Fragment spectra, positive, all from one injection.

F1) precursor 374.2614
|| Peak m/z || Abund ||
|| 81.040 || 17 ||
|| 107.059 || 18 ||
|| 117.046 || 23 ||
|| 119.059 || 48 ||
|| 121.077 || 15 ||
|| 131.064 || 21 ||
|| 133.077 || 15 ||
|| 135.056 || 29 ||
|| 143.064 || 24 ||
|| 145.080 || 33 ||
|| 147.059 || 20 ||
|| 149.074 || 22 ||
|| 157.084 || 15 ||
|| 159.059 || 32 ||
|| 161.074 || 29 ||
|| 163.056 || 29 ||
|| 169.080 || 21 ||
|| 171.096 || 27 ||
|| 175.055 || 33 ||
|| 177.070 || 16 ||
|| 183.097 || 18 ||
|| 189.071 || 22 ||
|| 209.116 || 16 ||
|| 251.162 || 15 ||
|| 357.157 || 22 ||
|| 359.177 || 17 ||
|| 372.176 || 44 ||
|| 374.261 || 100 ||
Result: No confident formula. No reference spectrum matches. Elutes at 82 s.

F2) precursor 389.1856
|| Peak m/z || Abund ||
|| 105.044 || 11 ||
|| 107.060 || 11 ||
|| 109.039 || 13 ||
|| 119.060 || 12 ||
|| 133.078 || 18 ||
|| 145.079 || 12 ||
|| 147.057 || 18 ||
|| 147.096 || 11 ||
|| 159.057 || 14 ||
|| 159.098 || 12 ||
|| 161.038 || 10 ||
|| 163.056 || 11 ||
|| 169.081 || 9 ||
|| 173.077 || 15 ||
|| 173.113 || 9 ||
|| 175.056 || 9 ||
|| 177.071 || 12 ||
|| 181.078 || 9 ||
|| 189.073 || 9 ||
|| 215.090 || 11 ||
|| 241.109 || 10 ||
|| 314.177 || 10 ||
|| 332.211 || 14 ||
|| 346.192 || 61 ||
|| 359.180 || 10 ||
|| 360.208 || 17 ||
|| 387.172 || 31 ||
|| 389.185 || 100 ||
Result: Small ions: 109.039 C5H5N2O+. No confident formula. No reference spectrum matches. Elutes at 35 s.

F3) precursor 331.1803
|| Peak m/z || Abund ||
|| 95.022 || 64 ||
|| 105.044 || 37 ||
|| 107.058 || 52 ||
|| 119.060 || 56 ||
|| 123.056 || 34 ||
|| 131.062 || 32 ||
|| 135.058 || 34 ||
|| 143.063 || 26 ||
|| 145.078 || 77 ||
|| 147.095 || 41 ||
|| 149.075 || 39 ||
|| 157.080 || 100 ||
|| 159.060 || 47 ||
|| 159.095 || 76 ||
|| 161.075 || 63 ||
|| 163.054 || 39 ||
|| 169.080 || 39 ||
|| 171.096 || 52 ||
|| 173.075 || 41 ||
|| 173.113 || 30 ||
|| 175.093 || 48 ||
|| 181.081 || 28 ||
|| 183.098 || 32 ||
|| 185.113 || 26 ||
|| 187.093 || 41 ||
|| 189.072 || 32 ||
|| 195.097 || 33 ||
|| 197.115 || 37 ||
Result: Small ions: 119.060 C7H7N2+. No confident formula. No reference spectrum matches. Elutes at 57 s.

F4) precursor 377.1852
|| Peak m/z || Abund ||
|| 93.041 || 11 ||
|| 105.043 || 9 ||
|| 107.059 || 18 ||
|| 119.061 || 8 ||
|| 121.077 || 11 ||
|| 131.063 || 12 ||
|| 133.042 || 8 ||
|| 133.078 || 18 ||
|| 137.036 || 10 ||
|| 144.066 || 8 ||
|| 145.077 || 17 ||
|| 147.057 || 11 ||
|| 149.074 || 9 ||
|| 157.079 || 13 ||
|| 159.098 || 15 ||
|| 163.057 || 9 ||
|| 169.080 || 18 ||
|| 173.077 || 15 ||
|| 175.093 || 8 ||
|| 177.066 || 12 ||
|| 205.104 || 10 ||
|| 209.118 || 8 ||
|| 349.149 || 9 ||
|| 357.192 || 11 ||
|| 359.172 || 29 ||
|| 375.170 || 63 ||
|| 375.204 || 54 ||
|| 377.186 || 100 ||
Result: No confident formula. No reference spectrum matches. Elutes at 68 s.

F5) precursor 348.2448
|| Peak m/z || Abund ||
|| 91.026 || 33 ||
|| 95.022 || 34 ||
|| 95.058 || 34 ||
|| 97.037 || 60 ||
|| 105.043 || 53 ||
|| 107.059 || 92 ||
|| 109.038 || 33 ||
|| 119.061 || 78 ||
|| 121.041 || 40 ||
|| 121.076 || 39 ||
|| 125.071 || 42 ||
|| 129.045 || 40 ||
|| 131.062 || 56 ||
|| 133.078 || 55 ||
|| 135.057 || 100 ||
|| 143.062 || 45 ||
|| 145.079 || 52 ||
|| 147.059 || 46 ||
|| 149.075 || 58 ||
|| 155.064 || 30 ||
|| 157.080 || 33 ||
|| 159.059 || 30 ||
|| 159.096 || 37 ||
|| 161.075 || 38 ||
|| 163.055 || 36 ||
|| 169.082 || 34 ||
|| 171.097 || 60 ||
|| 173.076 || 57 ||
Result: Small ions: 163.055 C13H7+, 125.071 C6H9N2O+. No confident formula. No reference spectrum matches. Elutes at 48 s.

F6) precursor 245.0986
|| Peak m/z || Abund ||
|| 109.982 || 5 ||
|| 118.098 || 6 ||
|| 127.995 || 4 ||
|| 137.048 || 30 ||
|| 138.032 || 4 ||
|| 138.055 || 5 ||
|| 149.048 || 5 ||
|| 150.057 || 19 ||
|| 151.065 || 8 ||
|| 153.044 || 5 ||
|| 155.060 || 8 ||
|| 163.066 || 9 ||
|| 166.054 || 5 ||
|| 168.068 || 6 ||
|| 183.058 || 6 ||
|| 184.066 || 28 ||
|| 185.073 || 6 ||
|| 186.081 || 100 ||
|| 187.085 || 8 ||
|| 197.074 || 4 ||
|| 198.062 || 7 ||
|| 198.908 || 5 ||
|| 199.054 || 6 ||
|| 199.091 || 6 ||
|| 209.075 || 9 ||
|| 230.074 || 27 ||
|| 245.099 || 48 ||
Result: Small ions: 138.055 C7H8NO2+, 118.098 C4H12N3O+. No confident formula. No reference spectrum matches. Elutes at 14 s.

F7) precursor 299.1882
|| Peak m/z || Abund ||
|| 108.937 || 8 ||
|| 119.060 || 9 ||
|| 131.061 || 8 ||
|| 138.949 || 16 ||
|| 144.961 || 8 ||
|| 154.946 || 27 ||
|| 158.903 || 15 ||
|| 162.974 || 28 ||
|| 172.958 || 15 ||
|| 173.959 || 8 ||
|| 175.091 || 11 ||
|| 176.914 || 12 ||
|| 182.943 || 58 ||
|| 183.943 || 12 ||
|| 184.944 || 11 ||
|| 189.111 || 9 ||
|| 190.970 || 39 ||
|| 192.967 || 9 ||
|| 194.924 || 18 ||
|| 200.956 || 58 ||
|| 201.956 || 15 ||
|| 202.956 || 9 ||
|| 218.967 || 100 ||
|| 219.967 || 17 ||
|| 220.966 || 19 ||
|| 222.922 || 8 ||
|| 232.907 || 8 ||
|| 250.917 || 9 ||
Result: Likely inorganic or metal-containing ion. (p = 0.80). Elutes at 12 s.

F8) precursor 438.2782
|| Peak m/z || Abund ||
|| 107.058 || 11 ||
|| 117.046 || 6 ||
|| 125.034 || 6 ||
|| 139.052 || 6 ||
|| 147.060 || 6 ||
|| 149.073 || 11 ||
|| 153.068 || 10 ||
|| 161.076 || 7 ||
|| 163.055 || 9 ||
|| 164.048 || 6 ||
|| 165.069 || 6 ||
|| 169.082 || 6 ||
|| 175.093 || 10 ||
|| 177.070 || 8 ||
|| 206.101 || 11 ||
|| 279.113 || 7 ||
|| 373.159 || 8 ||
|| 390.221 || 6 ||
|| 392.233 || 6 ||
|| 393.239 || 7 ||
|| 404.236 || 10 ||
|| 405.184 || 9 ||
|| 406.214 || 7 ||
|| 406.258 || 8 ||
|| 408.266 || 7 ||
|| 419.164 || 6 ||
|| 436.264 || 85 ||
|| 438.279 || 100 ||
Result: Small ions: 125.034 C5H5N2O2+. No confident formula. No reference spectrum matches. Elutes at 24 s.

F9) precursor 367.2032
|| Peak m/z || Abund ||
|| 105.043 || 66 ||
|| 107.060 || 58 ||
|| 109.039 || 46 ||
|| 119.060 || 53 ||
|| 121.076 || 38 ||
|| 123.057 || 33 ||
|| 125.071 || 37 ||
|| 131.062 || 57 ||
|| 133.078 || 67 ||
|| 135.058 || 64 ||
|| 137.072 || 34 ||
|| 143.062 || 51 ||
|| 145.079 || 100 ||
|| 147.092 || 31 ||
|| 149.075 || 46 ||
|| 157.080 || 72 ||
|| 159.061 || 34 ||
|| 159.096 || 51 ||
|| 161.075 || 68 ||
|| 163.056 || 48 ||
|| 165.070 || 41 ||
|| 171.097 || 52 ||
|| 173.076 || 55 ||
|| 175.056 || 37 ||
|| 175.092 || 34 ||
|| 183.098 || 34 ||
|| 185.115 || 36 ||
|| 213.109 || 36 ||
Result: Small ions: 165.070 C13H9+, 125.071 C6H9N2O+, 109.039 C5H5N2O+. No confident formula. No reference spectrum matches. Elutes at 66 s.

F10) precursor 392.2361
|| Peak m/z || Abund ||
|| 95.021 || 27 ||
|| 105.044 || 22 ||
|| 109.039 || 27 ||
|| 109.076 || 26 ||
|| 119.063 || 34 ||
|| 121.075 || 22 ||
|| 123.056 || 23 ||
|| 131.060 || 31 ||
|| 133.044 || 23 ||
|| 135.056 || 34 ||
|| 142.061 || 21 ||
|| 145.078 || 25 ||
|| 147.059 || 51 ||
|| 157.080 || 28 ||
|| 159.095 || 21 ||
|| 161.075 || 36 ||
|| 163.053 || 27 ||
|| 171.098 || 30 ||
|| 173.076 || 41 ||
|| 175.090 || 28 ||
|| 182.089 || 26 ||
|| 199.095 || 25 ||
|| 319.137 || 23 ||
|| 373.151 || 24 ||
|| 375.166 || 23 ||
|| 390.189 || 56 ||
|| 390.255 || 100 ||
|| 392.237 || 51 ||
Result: Small ions: 142.061 C5H8N3O2+, 109.076 C6H9N2+. No confident formula. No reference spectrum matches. Elutes at 31 s.

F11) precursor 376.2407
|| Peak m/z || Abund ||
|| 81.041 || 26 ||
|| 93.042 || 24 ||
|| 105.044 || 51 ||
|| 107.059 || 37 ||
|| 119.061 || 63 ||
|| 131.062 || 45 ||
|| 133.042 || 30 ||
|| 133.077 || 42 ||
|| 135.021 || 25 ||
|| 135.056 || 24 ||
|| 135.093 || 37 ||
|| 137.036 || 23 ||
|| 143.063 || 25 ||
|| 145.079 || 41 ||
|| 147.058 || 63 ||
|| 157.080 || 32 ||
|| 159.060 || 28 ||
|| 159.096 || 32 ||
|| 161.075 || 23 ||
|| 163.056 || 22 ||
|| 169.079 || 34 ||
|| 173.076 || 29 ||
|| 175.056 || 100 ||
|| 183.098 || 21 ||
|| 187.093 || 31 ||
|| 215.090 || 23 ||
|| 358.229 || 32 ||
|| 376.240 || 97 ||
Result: Mass differences fit H2O to 358.229. No confident formula. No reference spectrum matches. Elutes at 30 s.

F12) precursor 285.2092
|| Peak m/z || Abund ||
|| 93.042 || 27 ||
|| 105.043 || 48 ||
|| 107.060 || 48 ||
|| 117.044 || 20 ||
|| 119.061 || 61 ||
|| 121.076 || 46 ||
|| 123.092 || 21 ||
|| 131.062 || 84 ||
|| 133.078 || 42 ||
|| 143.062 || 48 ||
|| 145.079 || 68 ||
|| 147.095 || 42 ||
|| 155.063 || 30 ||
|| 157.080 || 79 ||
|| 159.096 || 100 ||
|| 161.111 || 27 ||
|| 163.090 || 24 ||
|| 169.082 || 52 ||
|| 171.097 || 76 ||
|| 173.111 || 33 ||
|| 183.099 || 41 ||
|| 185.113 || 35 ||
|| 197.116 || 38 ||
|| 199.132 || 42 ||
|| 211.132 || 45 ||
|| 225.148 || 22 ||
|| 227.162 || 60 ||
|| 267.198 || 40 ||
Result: Mass differences fit H2O to 267.198. Small ions: 123.092 C7H11N2+, 119.061 C7H7N2+. No confident formula. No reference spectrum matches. Elutes at 79 s.

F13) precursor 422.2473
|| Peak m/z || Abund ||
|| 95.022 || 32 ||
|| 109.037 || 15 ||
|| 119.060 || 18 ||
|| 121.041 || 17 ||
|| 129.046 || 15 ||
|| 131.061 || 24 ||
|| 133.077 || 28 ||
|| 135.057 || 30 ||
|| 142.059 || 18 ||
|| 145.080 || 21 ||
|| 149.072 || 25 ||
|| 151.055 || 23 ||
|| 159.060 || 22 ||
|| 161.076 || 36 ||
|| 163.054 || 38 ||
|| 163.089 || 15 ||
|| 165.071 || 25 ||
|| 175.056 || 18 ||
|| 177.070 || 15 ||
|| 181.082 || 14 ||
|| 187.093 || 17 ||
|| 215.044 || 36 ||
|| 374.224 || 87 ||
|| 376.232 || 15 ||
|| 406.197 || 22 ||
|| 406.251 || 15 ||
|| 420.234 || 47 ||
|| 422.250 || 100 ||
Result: No confident formula. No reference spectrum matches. Elutes at 22 s.

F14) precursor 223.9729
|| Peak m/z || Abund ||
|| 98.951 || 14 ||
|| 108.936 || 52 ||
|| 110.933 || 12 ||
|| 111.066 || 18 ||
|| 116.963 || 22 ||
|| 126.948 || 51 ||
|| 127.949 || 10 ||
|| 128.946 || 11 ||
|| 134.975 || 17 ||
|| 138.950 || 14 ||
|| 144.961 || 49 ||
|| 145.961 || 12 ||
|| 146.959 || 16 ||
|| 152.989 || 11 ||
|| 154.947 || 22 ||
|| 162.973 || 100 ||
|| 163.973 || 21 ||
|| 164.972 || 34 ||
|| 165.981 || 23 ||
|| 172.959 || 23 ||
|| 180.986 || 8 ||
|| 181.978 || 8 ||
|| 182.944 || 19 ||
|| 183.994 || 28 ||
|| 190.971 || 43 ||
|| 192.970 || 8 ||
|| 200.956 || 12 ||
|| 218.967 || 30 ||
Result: Likely inorganic or metal-containing ion. (p = 0.80). Elutes at 13 s.

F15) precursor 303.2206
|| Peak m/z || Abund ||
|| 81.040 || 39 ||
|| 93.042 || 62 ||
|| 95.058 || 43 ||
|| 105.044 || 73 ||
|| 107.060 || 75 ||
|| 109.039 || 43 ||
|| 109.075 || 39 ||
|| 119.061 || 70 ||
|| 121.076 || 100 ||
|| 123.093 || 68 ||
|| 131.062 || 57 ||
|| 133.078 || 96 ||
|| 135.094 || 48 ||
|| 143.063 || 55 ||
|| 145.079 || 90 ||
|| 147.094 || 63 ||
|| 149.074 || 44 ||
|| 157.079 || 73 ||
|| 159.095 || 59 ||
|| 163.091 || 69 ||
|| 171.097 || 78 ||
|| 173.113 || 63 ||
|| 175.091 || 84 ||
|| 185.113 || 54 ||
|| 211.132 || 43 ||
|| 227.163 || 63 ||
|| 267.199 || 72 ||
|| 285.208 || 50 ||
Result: Mass differences fit H2O to 285.208, 2 H2O to 267.199. No confident formula. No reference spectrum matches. Elutes at 2 s.

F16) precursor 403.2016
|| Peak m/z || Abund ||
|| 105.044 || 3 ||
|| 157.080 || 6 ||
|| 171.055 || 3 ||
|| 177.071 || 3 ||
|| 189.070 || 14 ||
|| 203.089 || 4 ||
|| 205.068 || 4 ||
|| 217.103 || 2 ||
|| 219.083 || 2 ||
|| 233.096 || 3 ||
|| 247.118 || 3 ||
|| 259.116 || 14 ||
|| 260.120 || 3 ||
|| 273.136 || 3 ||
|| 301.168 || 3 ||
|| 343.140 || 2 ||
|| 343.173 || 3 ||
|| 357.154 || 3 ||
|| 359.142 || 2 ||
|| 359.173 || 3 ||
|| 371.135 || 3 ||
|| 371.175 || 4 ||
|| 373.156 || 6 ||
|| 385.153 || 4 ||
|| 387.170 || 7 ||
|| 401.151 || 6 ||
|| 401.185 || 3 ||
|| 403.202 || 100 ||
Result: Mass differences fit CH4O to 371.175. Small ions: 105.044 C6H5N2+. No confident formula. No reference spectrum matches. Elutes at 56 s.

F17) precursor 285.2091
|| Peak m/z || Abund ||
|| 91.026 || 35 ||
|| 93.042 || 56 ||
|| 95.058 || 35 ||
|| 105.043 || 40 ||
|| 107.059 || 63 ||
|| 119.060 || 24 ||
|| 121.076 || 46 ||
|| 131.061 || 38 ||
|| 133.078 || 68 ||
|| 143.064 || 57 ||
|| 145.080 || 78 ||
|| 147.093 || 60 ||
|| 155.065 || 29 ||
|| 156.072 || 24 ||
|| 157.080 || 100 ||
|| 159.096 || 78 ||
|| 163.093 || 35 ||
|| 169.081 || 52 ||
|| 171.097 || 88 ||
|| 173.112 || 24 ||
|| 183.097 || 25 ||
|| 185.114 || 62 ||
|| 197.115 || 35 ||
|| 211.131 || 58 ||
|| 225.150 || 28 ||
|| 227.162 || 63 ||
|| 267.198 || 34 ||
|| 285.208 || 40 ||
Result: Mass differences fit H2O to 267.198. No confident formula. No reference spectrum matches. Elutes at 38 s.

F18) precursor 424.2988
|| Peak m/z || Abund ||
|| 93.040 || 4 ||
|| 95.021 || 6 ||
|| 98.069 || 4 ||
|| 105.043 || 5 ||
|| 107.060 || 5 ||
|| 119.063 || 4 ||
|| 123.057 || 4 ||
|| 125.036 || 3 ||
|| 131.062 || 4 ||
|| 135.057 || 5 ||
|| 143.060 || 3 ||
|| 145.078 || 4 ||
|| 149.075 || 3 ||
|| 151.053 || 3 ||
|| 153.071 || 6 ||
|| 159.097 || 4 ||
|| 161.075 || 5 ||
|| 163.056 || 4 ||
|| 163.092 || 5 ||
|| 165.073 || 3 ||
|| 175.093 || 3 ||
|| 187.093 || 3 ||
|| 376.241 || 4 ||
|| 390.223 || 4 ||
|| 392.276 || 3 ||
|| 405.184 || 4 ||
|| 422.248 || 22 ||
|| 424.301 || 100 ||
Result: Small ions: 143.060 C9H7N2+, 107.060 C6H7N2+. No confident formula. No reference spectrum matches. Elutes at 26 s.

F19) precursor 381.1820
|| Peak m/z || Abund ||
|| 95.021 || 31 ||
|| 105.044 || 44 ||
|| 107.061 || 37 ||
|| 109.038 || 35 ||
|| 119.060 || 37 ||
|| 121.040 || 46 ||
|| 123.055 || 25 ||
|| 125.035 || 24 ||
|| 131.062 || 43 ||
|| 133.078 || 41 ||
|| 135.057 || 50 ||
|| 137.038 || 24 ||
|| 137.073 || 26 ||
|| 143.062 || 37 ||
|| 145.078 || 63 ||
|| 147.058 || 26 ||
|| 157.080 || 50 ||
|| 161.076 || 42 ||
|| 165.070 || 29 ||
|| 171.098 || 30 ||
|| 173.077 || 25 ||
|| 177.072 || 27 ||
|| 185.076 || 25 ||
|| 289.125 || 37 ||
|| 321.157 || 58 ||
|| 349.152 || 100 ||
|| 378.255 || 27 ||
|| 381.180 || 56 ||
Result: Likely formula C22H24N2O4 ([M+H]+, ion C22H25N2O4+). Elutes at 35 s.

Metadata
Organism or sample type: Sarcophyton glaucum
Instrument: maXis
This injection: method: C18 reverse phase, ESI positive, maXis; setting: marine, 5-30 m depth; extract: dichloromethane-methanol (1:1); material: soft coral, dried
Project: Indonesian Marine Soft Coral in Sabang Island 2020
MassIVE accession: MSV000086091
